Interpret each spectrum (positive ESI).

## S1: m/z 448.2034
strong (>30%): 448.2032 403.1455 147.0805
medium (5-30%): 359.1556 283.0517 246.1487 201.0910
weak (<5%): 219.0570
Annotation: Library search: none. Formula candidates: C28H31ClNO2+ 0.27. Losses from the precursor: C2H7N to 403.1455.

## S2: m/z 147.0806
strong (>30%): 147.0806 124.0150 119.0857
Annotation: Composition C10H11O+; not identified further.
Fragment ions: 147.0806 C10H11O+ precursor | 119.0857 C9H11+ (loss of CO)

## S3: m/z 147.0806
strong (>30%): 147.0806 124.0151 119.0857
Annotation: Composition C10H11O+; not identified further.
Fragment ions: 147.0806 C10H11O+ precursor | 119.0857 C9H11+ (loss of CO)

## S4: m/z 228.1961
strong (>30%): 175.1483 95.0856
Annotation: Composition C13H26NO2+; not identified further. This scan alone may not settle the call.
Fragment ions: 175.1483 C13H19+ (loss of 2 H2O + NH3) | 95.0856 C7H11+

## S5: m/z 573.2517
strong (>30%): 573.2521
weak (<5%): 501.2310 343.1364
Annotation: Ion C25H42NaO13+, likely [M+Na]+ of C25H42O13; structure open.
Fragment ions: 573.2521 C25H42NaO13+ precursor | 501.2310 C22H38NaO11+ (loss of C3H4O2) | 343.1364 C14H24NaO8+

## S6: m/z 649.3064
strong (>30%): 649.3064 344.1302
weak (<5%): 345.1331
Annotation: Composition C30H49O15+; not identified further. Another ion of the same compound would help confirm this.

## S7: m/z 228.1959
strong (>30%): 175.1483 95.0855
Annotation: Composition C13H26NO2+; not identified further. This scan alone may not settle the call.
Fragment ions: 175.1483 C13H19+ (loss of 2 H2O + NH3) | 95.0855 C7H11+

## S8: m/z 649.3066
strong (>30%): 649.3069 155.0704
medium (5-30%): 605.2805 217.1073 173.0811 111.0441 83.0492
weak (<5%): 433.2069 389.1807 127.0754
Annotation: Best ion formula, uncertain: C30H49O15+.
Possible structures for C30H48O15 [M+H]+ (probability): O=C1CCCCC(=O)OCCOCCOC(=O)CCCCC(=O)OCCOCCOC(=O)CCCCC(=O)OCCOCCO1 (in silico) (22%) | other (78%)
Fragment ions: 649.3069 C30H49O15+ precursor | 605.2805 C28H45O14+ (loss of C2H4O) | 433.2069 C20H33O10+ | 389.1807 C18H29O9+ | 217.1073 C10H17O5+ | 173.0811 C8H13O4+ | 155.0704 C8H11O3+ | 127.0754 C7H11O2+ | 111.0441 C6H7O2+ | 83.0492 C5H7O+

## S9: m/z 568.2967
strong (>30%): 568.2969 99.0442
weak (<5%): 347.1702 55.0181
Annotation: Ion C25H46NO13+, likely [M+NH4]+ of C25H42O13; structure open.
Fragment ions: 568.2969 C25H46NO13+ precursor | 347.1702 C16H27O8+ | 99.0442 C5H7O2+

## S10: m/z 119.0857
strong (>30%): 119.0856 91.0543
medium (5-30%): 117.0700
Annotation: Composition C9H11+; not identified further.
Possible structures for C9H12O [M+H-H2O]+ (probability): 2-Phenyl-2-propanol, CC(C)(O)c1ccccc1 (11%) | other (89%)
Fragment ions: 119.0856 C9H11+ precursor | 91.0543 C7H7+ (loss of C2H4)

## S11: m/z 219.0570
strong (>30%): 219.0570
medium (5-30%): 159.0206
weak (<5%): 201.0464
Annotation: Best ion formula, uncertain: C12H12O2P+.

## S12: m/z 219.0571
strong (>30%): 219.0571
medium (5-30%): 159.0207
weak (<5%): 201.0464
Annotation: Best ion formula, uncertain: C12H12O2P+.

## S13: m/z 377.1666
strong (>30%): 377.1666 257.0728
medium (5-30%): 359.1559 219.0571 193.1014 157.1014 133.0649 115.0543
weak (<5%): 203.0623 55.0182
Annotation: Best ion formula, uncertain: C24H26O2P+. Class: Benzene and substituted derivatives.
Fragment ions: 377.1666 C24H26O2P+ precursor | 257.0728 C15H14O2P+ | 219.0571 C12H12O2P+

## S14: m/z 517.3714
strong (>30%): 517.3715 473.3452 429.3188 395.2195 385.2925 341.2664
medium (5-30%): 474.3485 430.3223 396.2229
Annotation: Tentatively Dodecylheptaglycol, CCCCCCCCCCCCOCCOCCOCCOCCOCCOCCOCCO or a related isomer (C26H54O8, [M+Na]+). Class: Organooxygen compounds.
Possible structures for C26H54O8 [M+Na]+ (probability): Dodecylheptaglycol, CCCCCCCCCCCCOCCOCCOCCOCCOCCOCCOCCO (56%) | other (44%)
Fragment ions: 517.3715 C26H54NaO8+ precursor | 473.3452 C24H50NaO7+ (loss of C2H4O) | 429.3188 C22H46NaO6+ (loss of C4H8O2) | 385.2925 C20H42NaO5+ | 341.2664 C18H38NaO4+

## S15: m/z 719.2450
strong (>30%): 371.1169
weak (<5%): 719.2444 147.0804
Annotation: Best ion formula, uncertain: C44H42NaO4P2+.

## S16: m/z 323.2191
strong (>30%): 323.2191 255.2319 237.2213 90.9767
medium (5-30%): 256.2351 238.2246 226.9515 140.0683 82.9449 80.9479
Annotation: Composition C17H32NaO4+; not identified further. Another ion of the same compound would help confirm this.

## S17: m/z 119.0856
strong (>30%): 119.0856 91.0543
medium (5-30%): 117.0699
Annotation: Composition C9H11+; not identified further.
Possible structures for C9H12O [M+H-H2O]+ (probability): 2-Phenyl-2-propanol, CC(C)(O)c1ccccc1 (11%) | other (89%)
Fragment ions: 119.0856 C9H11+ precursor | 91.0543 C7H7+ (loss of C2H4)

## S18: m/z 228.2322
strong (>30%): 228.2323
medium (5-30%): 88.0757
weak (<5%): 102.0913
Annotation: Likely Tetradecanamide, CCCCCCCCCCCCCC(N)=O or a close isomer (C14H29NO, [M+H]+). Class: Fatty Acyls.
Possible structures for C14H29NO [M+H]+ (probability): Tetradecanamide, CCCCCCCCCCCCCC(N)=O (78%) | other (22%)
Fragment ions: 228.2323 C14H30NO+ precursor | 102.0913 C5H12NO+ | 88.0757 C4H10NO+

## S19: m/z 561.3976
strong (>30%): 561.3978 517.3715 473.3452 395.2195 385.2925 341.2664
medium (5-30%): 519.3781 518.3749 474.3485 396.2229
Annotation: Tentatively Octaethylene glycol monododecyl ether, CCCCCCCCCCCCOCCOCCOCCOCCOCCOCCOCCOCCO or a related isomer (C28H58O9, [M+Na]+).
Possible structures for C28H58O9 [M+Na]+ (probability): Octaethylene glycol monododecyl ether, CCCCCCCCCCCCOCCOCCOCCOCCOCCOCCOCCOCCO (55%) | other (45%)
Fragment ions: 561.3978 C28H58NaO9+ precursor | 517.3715 C26H54NaO8+ (loss of C2H4O) | 473.3452 C24H50NaO7+ (loss of C4H8O2) | 385.2925 C20H42NaO5+ | 341.2664 C18H38NaO4+

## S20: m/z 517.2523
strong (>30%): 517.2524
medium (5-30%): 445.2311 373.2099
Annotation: Best ion formula, uncertain: C25H38N2NaO8+.
Fragment ions: 517.2524 C25H38N2NaO8+ precursor | 445.2311 C22H34N2NaO6+ (loss of C3H4O2) | 373.2099 C19H30N2NaO4+

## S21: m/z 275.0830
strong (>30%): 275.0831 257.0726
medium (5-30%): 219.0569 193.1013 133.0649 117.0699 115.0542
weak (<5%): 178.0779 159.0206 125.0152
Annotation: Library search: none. Formula candidates: C16H16ClO2+ 0.79; C15H16O3P+ 0.19. If right, neutral C16H15ClO2, [M+H]+. Assuming C16H16ClO2+: fragment formulas: 257.0726 C16H14ClO+, 219.0569 C13H12ClO+, 193.1013 C15H13+, 133.0649 C9H9O+, 117.0699 C9H9+, 115.0542 C9H7+. Losses from the precursor: H2O to 257.0726.

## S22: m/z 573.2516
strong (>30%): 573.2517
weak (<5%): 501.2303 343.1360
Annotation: Ion C25H42NaO13+, likely [M+Na]+ of C25H42O13; structure open.
Fragment ions: 573.2517 C25H42NaO13+ precursor | 501.2303 C22H38NaO11+ (loss of C3H4O2) | 343.1360 C14H24NaO8+

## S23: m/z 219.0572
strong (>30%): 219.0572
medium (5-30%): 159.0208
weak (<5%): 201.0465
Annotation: Best ion formula, uncertain: C12H12O2P+.

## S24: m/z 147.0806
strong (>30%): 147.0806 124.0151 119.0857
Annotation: Composition C10H11O+; not identified further.
Fragment ions: 147.0806 C10H11O+ precursor | 119.0857 C9H11+ (loss of CO)

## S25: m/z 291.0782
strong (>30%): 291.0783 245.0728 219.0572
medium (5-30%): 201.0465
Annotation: Best ion formula, uncertain: C15H16O4P+.
Possible structures for C15H15O4P [M+H]+ (probability): 2-diphenylphosphoryloxypropanoic acid, CC(OP(=O)(c1ccccc1)c1ccccc1)C(=O)O (45%) | 3-diphenylphosphoryl-2-hydroxypropanoic acid, O=C(O)C(O)CP(=O)(c1ccccc1)c1ccccc1 (11%) | other (44%)

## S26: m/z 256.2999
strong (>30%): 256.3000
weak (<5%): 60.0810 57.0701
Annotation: Likely Trimethyltetradecylammonium, CCCCCCCCCCCCCC[N+](C)(C)C or a close isomer (C17H38N, [M]+).
Possible structures for C17H38N [M]+ (probability): Trimethyltetradecylammonium, CCCCCCCCCCCCCC[N+](C)(C)C (82%) | other (18%)
Fragment ions: 256.3000 C17H38N+ precursor | 60.0810 C3H10N+ | 57.0701 C4H9+

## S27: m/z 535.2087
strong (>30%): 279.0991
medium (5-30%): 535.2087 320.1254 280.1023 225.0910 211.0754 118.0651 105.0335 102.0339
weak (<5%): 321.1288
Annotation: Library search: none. No confident formula.

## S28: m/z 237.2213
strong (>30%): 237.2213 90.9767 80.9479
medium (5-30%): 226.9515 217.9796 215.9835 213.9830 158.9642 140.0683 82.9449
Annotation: Composition C16H29O+; not identified further. Another ion of the same compound would help confirm this. Some main peaks are unassigned, so the spectrum may be mixed.

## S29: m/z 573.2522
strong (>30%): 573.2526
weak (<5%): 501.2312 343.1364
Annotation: Ion C25H42NaO13+, likely [M+Na]+ of C25H42O13; structure open.
Fragment ions: 573.2526 C25H42NaO13+ precursor | 501.2312 C22H38NaO11+ (loss of C3H4O2) | 343.1364 C14H24NaO8+

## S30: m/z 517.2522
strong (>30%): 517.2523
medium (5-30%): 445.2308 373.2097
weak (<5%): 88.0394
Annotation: Best ion formula, uncertain: C25H38N2NaO8+.
Fragment ions: 517.2523 C25H38N2NaO8+ precursor | 445.2308 C22H34N2NaO6+ (loss of C3H4O2) | 373.2097 C19H30N2NaO4+ | 88.0394 C3H6NO2+
